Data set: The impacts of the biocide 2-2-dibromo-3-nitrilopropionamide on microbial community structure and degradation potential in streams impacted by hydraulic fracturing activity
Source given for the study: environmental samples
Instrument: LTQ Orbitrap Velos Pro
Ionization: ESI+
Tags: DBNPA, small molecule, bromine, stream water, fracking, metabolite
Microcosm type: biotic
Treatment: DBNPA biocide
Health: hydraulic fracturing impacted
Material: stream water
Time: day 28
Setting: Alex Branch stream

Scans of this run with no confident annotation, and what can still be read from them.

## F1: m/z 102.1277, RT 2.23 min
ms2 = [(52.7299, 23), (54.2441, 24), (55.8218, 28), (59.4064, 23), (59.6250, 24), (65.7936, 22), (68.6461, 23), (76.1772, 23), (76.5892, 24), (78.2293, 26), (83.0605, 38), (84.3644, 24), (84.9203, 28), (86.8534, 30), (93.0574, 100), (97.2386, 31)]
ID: The ion is C6H16N+.

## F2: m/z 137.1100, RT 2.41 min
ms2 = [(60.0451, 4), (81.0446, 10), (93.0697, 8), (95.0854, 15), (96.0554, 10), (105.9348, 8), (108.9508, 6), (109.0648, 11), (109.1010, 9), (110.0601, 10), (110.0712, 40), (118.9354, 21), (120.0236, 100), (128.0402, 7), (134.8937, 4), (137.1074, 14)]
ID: Not annotated.

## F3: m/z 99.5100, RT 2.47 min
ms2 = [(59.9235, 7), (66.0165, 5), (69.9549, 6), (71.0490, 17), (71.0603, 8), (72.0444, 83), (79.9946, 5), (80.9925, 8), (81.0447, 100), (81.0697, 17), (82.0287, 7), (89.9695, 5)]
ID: Unknown.

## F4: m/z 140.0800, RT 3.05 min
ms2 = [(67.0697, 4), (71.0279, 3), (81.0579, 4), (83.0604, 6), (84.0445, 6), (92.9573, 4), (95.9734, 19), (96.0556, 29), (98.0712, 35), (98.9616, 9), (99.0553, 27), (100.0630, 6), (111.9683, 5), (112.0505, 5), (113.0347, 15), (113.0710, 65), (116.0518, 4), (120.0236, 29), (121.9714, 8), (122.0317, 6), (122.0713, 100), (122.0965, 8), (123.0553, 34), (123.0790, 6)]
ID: Small ions: 113.0710 C5H9N2O+, 99.0553 C4H7N2O+, 84.0445 C4H6NO+, 83.0604 C4H7N2+.

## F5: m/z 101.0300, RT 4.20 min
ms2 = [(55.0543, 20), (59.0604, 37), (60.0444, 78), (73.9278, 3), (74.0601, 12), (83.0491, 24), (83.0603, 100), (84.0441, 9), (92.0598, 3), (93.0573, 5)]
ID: Small ions: 55.0543 C4H7+.

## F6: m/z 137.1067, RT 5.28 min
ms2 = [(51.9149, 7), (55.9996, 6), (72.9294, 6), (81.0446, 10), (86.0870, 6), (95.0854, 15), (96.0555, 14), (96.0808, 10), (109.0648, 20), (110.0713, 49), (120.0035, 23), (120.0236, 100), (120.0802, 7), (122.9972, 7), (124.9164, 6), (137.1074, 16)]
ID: Tentative composition C8H13N2+. May be an in-source fragment. Much of the strong signal is not assigned to this ion.

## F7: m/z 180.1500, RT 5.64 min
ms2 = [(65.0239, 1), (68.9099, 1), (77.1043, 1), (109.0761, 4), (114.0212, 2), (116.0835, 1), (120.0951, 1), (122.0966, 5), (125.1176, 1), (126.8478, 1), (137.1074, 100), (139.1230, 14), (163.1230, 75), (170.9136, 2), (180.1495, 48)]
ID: Assigned ions: 163.1230 C10H15N2+, 139.1230 C8H15N2+, 137.1074 C8H13N2+, 122.0966 C8H12N+. Ion C10H18N3+, likely [M+H]+ of C10H17N3; structure open.

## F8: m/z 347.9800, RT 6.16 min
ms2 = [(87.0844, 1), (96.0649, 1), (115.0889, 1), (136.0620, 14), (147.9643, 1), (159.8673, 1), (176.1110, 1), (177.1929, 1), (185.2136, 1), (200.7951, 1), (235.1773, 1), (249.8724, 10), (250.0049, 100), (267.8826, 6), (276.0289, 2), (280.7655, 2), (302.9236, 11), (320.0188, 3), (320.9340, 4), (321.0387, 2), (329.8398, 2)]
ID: Mass differences fit C2H7N to 302.9236, H3PO4 to 250.0049.
